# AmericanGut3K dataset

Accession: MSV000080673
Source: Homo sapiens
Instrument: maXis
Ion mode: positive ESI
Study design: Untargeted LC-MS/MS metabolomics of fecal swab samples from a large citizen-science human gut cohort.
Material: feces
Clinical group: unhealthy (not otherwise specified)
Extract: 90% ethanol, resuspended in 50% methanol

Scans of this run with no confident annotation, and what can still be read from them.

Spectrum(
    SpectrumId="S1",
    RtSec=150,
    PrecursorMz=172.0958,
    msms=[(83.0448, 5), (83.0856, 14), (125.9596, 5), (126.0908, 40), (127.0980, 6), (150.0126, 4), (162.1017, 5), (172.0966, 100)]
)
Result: Likely formula C8H13NO3 ([M+H]+, ion C8H14NO3+). Likely class: Carboxylic acids and derivatives. A better scan would help confirm this. Confidence 0.89.
Assigned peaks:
- m/z 172.0966 precursor
- m/z 126.0908 C7H12NO+ (loss of CH2O2)
- m/z 83.0856 C6H11+ (loss of C2H3NO3)

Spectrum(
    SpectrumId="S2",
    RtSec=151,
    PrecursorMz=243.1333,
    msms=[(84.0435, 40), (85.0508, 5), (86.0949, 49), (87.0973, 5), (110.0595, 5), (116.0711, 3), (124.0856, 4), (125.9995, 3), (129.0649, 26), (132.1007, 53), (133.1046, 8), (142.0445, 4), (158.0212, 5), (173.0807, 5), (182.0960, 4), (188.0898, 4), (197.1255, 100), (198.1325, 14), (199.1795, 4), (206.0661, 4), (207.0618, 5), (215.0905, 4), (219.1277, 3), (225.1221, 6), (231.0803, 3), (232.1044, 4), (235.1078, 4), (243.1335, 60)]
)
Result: Likely formula C11H18N2O4 ([M+H]+, ion C11H19N2O4+). Likely class: Carboxylic acids and derivatives. Confidence 0.80.
Structure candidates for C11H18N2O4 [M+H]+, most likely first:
- 0.07 3-(5-butan-2-yl-3,6-dioxopiperazin-2-yl)propanoic acid, CCC(C)C1NC(=O)C(CCC(=O)O)NC1=O
- 0.06 PyroglutamylIsoleucine, CCC(C)C(NC(=O)C1CCC(=O)N1)C(=O)O
- 0.05 Pyroglutamylleucine, CC(C)CC(NC(=O)C1CCC(=O)N1)C(=O)O
- 0.82 other
Assigned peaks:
- m/z 243.1335 precursor
- m/z 225.1221 C11H17N2O3+ (loss of H2O)
- m/z 173.0807 C8H13O4+ (loss of C3H6N2)
- m/z 132.1007 C6H14NO2+ (loss of C5H5NO2)
- m/z 129.0649 C5H9N2O2+ (loss of C6H10O2)
- m/z 110.0595 C6H8NO+ (loss of C5H11NO3)
- m/z 86.0949 C5H12N+ (loss of C6H7NO4)
- m/z 84.0435 C4H6NO+ (loss of C7H13NO3)

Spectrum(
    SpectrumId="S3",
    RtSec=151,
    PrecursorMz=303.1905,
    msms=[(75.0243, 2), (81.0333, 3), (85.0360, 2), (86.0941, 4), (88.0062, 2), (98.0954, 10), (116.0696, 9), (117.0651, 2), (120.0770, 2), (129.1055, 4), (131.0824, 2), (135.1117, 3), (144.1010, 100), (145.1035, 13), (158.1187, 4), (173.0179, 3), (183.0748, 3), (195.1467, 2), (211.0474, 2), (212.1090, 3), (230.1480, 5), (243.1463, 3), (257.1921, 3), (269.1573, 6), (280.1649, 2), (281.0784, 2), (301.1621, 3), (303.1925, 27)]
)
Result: Likely formula C14H26N2O5 ([M+H]+, ion C14H27N2O5+). A better scan would help confirm this. Confidence 0.76.
Assigned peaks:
- m/z 303.1925 precursor
- m/z 144.1010 C7H14NO2+ (loss of C7H13NO3)
- m/z 116.0696 C5H10NO2+ (loss of C9H17NO3)
- m/z 98.0954 C6H12N+

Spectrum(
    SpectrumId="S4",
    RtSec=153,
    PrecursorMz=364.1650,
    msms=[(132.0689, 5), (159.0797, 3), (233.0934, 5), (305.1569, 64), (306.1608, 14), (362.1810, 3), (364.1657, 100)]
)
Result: Tentative composition C21H22N3O3+. A better scan would help confirm this.

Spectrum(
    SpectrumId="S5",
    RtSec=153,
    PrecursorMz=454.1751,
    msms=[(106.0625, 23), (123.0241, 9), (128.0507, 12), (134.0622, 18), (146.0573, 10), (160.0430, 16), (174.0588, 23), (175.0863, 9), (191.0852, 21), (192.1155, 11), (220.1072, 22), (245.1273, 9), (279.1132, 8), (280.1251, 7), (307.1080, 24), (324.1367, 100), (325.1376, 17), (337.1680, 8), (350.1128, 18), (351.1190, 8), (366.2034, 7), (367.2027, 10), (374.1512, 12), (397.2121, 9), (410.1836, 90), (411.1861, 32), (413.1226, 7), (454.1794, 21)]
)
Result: Likely formula C19H27N5O6S ([M+H]+, ion C19H28N5O6S+). Confidence 0.77.
Assigned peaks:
- m/z 410.1836 C18H28N5O4S+ (loss of CO2)
- m/z 366.2034 C18H28N3O5+ (loss of CN2OS)
- m/z 337.1680 C16H25N4O2S+ (loss of C3H3NO4)
- m/z 324.1367 C15H22N3O3S+ (loss of C4H6N2O3)
- m/z 280.1251 C8H18N5O6+ (loss of C11H10S)
- m/z 245.1273 C14H17N2O2+
- m/z 220.1072 C11H14N3O2+
- m/z 192.1155 C7H18N3OS+
- m/z 175.0863 C10H11N2O+
- m/z 174.0588 C7H12NO2S+
- m/z 160.0430 C6H10NO2S+
- m/z 134.0622 C5H12NOS+

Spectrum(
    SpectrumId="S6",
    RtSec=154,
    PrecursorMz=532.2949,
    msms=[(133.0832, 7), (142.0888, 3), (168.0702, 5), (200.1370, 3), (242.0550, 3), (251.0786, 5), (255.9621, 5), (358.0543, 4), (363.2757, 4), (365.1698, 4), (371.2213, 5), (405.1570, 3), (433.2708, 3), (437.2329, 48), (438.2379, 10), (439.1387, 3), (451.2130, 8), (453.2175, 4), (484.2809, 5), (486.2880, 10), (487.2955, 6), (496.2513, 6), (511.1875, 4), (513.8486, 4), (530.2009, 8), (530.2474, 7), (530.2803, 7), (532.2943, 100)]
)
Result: Tentative composition C22H46NO13+. This ion alone may not settle the call. Confidence 0.75.
Assigned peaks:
- m/z 532.2943 precursor
- m/z 486.2880 C21H44NO11+ (loss of CH2O2)
- m/z 451.2130 C20H35O11+ (loss of C2H11NO2)
- m/z 437.2329 C20H37O10+ (loss of C2H9NO3)
- m/z 405.1570 C14H29O13+ (loss of C8H17N)

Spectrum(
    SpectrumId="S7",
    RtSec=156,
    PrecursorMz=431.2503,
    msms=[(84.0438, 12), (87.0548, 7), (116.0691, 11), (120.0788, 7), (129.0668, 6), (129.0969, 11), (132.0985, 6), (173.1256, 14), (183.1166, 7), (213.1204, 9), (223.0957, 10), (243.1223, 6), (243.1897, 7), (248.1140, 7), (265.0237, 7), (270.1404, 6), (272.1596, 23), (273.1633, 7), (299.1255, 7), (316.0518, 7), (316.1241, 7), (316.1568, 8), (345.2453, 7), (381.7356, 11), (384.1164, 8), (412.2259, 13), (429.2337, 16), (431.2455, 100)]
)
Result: Tentative composition C19H35N4O7+. A better scan would help confirm this.

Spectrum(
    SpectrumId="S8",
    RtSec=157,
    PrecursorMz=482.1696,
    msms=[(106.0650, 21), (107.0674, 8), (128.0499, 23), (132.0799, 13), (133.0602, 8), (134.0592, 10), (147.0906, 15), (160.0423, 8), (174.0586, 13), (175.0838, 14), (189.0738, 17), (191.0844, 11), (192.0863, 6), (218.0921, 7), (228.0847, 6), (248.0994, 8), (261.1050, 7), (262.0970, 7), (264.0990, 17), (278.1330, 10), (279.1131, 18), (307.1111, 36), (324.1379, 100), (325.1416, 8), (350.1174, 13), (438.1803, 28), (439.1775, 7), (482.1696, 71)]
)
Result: Likely formula C20H27N5O7S ([M+H]+, ion C20H28N5O7S+). Confidence 0.75.
Assigned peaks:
- m/z 482.1696 precursor
- m/z 438.1803 C19H28N5O5S+ (loss of CO2)
- m/z 324.1379 C15H22N3O3S+ (loss of C5H6N2O4)
- m/z 307.1111 C15H19N2O3S+ (loss of C5H9N3O4)
- m/z 218.0921 C11H12N3O2+
- m/z 174.0586 C7H12NO2S+
- m/z 160.0423 C6H10NO2S+
- m/z 147.0906 C9H11N2+
- m/z 134.0592 C8H8NO+
- m/z 133.0602 C4H9N2O3+
- m/z 132.0799 C9H10N+
- m/z 128.0499 C9H6N+
- m/z 106.0650 C7H8N+

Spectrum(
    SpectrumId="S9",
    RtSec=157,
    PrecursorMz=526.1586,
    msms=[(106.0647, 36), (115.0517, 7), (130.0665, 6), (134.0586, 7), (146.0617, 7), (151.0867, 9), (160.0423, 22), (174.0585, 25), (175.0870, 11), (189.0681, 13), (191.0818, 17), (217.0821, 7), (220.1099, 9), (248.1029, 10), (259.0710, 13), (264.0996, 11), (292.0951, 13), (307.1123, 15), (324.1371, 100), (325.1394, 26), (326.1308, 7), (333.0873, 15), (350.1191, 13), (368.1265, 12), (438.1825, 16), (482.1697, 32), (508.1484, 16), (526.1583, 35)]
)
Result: Tentative composition C21H28N5O9S+. Confidence 0.63.
Assigned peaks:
- m/z 526.1583 precursor
- m/z 508.1484 C21H26N5O8S+ (loss of H2O)
- m/z 482.1697 C20H28N5O7S+ (loss of CO2)
- m/z 438.1825 C20H28N3O8+ (loss of CN2OS)
- m/z 368.1265 C16H22N3O5S+ (loss of C5H6N2O4)
- m/z 248.1029 C12H14N3O3+
- m/z 217.0821 C8H13N2O5+
- m/z 191.0818 C10H11N2O2+
- m/z 175.0870 C10H11N2O+
- m/z 174.0585 C7H12NO2S+
- m/z 160.0423 C6H10NO2S+
- m/z 151.0867 C8H11N2O+
- m/z 146.0617 C6H12NOS+
- m/z 134.0586 C8H8NO+
- m/z 106.0647 C7H8N+

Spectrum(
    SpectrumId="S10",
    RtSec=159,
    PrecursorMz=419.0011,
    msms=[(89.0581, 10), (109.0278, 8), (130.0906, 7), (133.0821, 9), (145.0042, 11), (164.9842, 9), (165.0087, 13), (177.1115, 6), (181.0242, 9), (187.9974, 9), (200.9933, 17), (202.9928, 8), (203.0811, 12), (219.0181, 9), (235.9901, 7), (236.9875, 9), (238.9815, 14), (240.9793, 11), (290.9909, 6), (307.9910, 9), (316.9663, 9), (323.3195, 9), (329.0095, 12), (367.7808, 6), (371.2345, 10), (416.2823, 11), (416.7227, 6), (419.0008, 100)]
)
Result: Tentative composition C12H19Cl3NaO8+. A better scan would help confirm this.

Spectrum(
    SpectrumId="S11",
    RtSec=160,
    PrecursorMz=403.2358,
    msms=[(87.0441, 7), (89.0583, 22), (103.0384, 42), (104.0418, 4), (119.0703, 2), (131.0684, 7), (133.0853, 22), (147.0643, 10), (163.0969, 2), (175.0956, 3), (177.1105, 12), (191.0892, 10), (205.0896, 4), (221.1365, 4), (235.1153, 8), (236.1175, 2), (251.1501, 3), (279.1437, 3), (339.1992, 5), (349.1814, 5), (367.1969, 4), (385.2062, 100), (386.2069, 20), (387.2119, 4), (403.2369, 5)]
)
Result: Likely magnesium adduct ion: MgC14H36N4O6Na+. Confidence 0.73.

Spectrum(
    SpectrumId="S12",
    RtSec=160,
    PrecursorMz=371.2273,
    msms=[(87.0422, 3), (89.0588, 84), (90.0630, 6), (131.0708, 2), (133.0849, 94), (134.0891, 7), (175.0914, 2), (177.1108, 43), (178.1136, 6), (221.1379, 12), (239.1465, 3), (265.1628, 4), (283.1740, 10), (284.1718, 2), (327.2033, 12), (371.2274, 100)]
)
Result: Likely Octaethylene glycol, OCCOCCOCCOCCOCCOCCOCCOCCO (C16H34O9, [M+H]+). Likely class: Organooxygen compounds. Confidence 0.85.
Structure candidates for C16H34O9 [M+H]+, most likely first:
- 0.85 Octaethylene glycol, OCCOCCOCCOCCOCCOCCOCCOCCO
- 0.15 other
Assigned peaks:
- m/z 371.2274 precursor
- m/z 283.1740 C12H27O7+ (*OCCOCCOCCOCCOCCOCCO)
- m/z 221.1379 C10H21O5+ (*CCOCCOCCOCCOCCO)
- m/z 177.1108 C8H17O4+ (*CCOCCOCCOCCO)
- m/z 133.0849 C6H13O3+ (*CCOCCOCCO)
- m/z 89.0588 C4H9O2+ (*CCOCCO)

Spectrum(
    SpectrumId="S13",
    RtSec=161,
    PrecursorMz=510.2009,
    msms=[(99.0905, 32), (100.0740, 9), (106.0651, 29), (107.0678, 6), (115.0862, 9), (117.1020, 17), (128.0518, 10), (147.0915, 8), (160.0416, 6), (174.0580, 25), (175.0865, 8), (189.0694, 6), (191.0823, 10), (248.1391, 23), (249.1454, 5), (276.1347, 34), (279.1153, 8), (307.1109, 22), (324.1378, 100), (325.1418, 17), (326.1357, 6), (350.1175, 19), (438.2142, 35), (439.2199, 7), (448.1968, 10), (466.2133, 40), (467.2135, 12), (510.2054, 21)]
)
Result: Tentative composition C22H32N5O7S+. Confidence 0.56.
Assigned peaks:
- m/z 466.2133 C21H32N5O5S+ (loss of CO2)
- m/z 448.1968 C21H30N5O4S+ (loss of CH2O3)
- m/z 438.2142 C20H32N5O4S+ (loss of C2O3)
- m/z 307.1109 C15H19N2O3S+
- m/z 248.1391 C13H18N3O2+
- m/z 175.0865 C10H11N2O+
- m/z 174.0580 C7H12NO2S+
- m/z 160.0416 C6H10NO2S+
- m/z 147.0915 C9H11N2+
- m/z 128.0518 C6H10NS+
- m/z 117.1020 C5H13N2O+
- m/z 115.0862 C5H11N2O+
- m/z 106.0651 C7H8N+
- m/z 99.0905 C5H11N2+

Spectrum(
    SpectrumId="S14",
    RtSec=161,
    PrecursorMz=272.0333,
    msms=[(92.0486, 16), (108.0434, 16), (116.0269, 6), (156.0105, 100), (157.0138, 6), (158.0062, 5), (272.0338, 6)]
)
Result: Tentatively sulfamethizole, Cc1nnc(NS(=O)(=O)c2ccc(N)cc2)s1 (C9H10N4O2S2, [M+H]+). The selected precursor is its M+1 isotope peak. Confidence 0.69.

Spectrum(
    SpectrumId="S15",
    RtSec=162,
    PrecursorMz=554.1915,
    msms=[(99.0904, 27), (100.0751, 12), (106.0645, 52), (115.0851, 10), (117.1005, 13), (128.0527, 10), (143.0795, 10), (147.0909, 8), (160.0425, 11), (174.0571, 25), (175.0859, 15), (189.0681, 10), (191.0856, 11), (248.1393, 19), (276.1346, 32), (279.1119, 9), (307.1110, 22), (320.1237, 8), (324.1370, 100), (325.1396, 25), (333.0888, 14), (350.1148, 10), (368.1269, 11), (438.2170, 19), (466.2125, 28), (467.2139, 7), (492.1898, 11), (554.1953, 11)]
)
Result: Likely formula C23H31N5O9S ([M+H]+, ion C23H32N5O9S+). Likely class: Carboxylic acids and derivatives. Confidence 0.81.
Structure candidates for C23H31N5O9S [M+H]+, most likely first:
- 0.28 CCN(CCNC(=O)NC(C(=O)NC(C(=O)O)C1NC(C(=O)O)C(C)(C)S1)c1ccccc1)C(=O)C(=O)O
- 0.72 other
Assigned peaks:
- m/z 554.1953 precursor
- m/z 492.1898 C22H30N5O6S+ (loss of CH2O3)
- m/z 438.2170 C20H32N5O4S+ (loss of C3O5)
- m/z 191.0856 C15H11+
- m/z 175.0859 C10H11N2O+
- m/z 174.0571 C7H12NO2S+
- m/z 160.0425 C6H10NO2S+
- m/z 147.0909 C9H11N2+
- m/z 128.0527 C6H10NS+
- m/z 115.0851 C5H11N2O+
- m/z 106.0645 C7H8N+
- m/z 100.0751 C5H10NO+
- m/z 99.0904 C5H11N2+
